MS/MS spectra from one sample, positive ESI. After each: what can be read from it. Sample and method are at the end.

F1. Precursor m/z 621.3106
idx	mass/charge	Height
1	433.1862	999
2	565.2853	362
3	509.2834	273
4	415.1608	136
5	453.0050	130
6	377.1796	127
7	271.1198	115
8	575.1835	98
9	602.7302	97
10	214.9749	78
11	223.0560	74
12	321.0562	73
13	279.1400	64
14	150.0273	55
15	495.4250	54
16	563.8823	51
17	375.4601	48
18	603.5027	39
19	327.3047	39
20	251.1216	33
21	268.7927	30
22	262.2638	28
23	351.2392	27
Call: Tentative composition C33H51O7P2+. This scan alone may not settle the call. Observed at 2940 s.

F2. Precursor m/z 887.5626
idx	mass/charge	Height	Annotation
1	283.0186	999	C6H13NaO9P+
2	284.0222	315
3	285.0230	203
4	605.5408	195
5	184.0731	143	C9H12O4+•
6	341.3051	96	C21H41O3+
7	627.5207	54
8	604.5411	42
9	343.2634	42	C23H35O2+
10	269.2270	39
11	455.3290	26
12	835.1376	24
13	829.8217	24
14	195.9395	23
15	189.1646	21
16	451.5380	20
17	769.2859	20
Call: C45H85NaO13P+; most likely C45H85O13P as [M+Na]+. No structure assigned. Likely class: Glycerophospholipids. This scan alone may not settle the call. (p = 0.83). Observed at 2775 s.

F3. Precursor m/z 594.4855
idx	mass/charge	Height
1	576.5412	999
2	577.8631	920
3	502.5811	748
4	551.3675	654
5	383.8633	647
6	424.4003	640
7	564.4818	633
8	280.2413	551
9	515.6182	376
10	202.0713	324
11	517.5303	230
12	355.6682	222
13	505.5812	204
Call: Composition C32H69NO6P+; not identified further. This scan alone may not settle the call. Observed at 2944 s.

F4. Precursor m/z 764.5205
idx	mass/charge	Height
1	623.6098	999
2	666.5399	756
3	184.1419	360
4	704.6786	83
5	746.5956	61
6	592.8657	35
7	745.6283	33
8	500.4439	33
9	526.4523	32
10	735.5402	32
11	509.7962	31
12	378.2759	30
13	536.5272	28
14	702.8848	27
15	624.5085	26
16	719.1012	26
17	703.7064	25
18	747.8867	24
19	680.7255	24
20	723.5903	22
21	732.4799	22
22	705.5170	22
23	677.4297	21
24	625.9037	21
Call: Tentative composition C41H76NNaO8P+. Observed at 2940 s.

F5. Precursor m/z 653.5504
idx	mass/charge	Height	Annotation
1	341.3032	999	C21H41O3+
2	369.2931	296
3	295.2320	135
4	267.2299	96
5	171.1511	81
6	203.2142	78
7	313.2237	72
8	185.1339	68
9	201.1087	67
10	199.1514	67
11	213.1626	62	C16H21+
12	225.2595	59
13	227.1323	56
14	197.0999	55
15	255.1913	55
16	157.0083	54
17	367.3537	54
18	169.0538	53
19	173.1872	51
20	249.2367	48
21	243.2614	47
22	183.0649	45	C9H11O4+
23	351.3239	45	C23H43O2+
24	159.1486	44
25	241.2083	43
26	215.2265	42
27	239.1375	42
28	253.1396	42
29	187.1971	41
30	285.3272	40
31	143.0372	40
32	175.1411	39
33	385.3606	37
34	579.6411	36
35	395.3202	36
36	325.3632	35
Call: Composition C43H73O4+; not identified further. Likely class: Glycerolipids. This scan alone may not settle the call. (p = 0.96). Observed at 2921 s.

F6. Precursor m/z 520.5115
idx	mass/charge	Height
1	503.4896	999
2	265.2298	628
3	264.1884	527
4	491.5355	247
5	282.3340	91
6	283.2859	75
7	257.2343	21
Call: Tentative composition C34H66NO2+. This scan alone may not settle the call. Observed at 2882 s.

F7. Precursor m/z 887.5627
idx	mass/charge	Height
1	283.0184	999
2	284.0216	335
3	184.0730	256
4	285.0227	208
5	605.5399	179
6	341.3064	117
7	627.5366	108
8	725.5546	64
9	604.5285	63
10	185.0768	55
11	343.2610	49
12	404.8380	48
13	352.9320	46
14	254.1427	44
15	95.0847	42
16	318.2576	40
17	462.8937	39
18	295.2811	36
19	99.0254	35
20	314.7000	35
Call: Tentative composition C47H84O13P+. This scan alone may not settle the call. Observed at 2839 s.

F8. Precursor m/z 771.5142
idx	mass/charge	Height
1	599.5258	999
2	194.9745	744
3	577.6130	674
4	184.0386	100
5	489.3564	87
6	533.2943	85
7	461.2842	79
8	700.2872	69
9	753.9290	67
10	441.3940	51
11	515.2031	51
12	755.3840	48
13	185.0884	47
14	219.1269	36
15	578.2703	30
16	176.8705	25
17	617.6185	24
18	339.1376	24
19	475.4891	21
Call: Tentative composition C40H77NaO10P+. This scan alone may not settle the call. Observed at 2773 s.

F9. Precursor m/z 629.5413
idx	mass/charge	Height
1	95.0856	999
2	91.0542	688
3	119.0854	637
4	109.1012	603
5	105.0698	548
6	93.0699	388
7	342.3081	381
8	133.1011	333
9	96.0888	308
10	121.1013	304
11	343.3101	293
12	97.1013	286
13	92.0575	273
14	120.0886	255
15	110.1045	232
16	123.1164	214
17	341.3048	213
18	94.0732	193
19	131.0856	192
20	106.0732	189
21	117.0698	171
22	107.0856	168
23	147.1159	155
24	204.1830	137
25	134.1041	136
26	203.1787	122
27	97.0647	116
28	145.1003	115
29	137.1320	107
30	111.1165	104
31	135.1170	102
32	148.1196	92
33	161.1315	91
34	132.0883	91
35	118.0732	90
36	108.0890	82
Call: Tentative composition C41H71O4+. Observed at 2781 s.

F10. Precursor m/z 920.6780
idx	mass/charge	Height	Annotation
1	264.2682	999	C18H34N+
2	520.5078	408	C34H66NO2+
3	282.2785	125	C18H36NO+
4	502.4975	123	C34H64NO+
5	252.2681	70	C17H34N+
6	490.4997	38
7	844.6092	36
8	256.2648	30
9	504.5143	29
10	341.0051	26
Call: C48H94N3O13+; most likely C48H90N2O13 as [M+NH4]+. No structure assigned. (p = 0.77). Observed at 2872 s.
Chance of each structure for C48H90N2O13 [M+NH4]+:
CCCCCCCCCCCCCC=CC(O)C(COC1OC(CO)C(OC2OC(CO)C(O)C(O)C2NC(C)=O)C(O)C1O)NC(=O)CCCCCCCCCCCCCCC (in silico) 9%
CCCCCCCCCCCCCC=CC(O)C(COC1OC(CO)C(OC2OC(CO)C(O)C(O)C2O)C(O)C1NC(C)=O)NC(=O)CCCCCCCCCCCCCCC 3%
other 88%

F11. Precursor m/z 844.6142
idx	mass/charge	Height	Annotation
1	520.5557	999
2	502.5324	944	C35H68N+
3	264.2288	785
4	504.5690	170
5	682.6051	87
6	490.5629	56
7	503.1422	37
8	256.3014	28
9	282.2292	25
Call: Likely the lipid Hex2Cer 34:1;O2 (C46H87NO13, [M+H-H2O]+). This scan alone may not settle the call. (p = 0.72). Observed at 2869 s.

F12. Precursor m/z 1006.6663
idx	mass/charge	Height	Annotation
1	264.2682	999	C18H34N+
2	282.2787	154	C18H36NO+
3	252.2684	148	C17H34N+
4	265.2719	44
5	504.5134	43	C34H66NO+
6	97.0285	30
7	256.2633	30
8	127.0389	24
9	520.5077	20
Call: [M+H-H2O]+ of C52H97NO18; a weak lead is iGb3Cer d18:1/16:0, CCCCCCCCCCCCCC=CC(O)C(COC1OC(CO)C(OC2OC(CO)C(O)C(OC3OC(CO)C(O)C(O)C3O)C2O)C(O)C1O)NC(=O)CCCCCCCCCCCCCCC or something close to it. Likely class: Sphingolipids. (p = 0.53). Observed at 2772 s.
Chance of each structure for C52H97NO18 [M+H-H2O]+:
CCCCCCCCCCCCCC=CC(O)C(COC1OC(CO)C(OC2OC(CO)C(OC3OC(CO)C(O)C(O)C3O)C(O)C2O)C(O)C1O)NC(=O)CCCCCCCCCCCCCCC 24%
iGb3Cer d18:1/16:0, CCCCCCCCCCCCCC=CC(O)C(COC1OC(CO)C(OC2OC(CO)C(O)C(OC3OC(CO)C(O)C(O)C3O)C2O)C(O)C1O)NC(=O)CCCCCCCCCCCCCCC 6%
CCCCCCCCCCCCCC=CC(O)C(COC1OC(COC2OC(COC3OC(CO)C(O)C(O)C3O)C(O)C(O)C2O)C(O)C(O)C1O)NC(=O)CCCCCCCCCCCCCCC 4%
other 66%

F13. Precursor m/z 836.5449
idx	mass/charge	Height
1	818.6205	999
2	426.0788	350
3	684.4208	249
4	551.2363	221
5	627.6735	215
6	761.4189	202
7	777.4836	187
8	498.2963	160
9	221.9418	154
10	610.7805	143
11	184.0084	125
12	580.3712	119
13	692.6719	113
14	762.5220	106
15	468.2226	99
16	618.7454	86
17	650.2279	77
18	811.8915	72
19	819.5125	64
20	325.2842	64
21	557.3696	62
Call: Composition C46H79NO10P+; not identified further. This scan alone may not settle the call. Observed at 2826 s.

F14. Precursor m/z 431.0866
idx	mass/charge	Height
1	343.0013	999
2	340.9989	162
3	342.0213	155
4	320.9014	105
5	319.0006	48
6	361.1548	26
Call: Likely inorganic or metal-containing ion. This scan alone may not settle the call. (p = 0.77). Observed at 2855 s.

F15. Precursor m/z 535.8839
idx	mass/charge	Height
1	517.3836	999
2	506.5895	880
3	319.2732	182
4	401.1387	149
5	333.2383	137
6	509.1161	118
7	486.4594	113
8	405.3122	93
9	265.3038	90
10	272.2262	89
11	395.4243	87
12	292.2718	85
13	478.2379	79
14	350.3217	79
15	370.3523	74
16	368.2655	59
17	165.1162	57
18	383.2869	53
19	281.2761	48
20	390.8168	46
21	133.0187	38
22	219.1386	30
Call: Likely siloxane background ion. This scan alone may not settle the call. (p = 0.93). Observed at 2782 s.

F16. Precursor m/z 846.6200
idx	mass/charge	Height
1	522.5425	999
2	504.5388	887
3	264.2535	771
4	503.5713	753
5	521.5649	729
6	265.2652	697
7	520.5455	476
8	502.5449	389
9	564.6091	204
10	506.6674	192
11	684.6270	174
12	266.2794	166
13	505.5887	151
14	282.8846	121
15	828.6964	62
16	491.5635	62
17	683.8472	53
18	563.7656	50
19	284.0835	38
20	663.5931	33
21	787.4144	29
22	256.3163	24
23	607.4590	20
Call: Tentative composition C46H86NO12+. The selected precursor is its M+2 isotope peak. Observed at 2888 s.

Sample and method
Source: Homo sapiens
Mass spectrometer: LTQ Orbitrap Velos
Material: cultured lung cells, lipid extract
Strain: Calu-3
Extract: MPLEx chloroform/methanol, organic phase (lipids)
Method: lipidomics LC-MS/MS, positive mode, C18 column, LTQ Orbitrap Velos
Treatment: mock infection
Time: 12 h
Title: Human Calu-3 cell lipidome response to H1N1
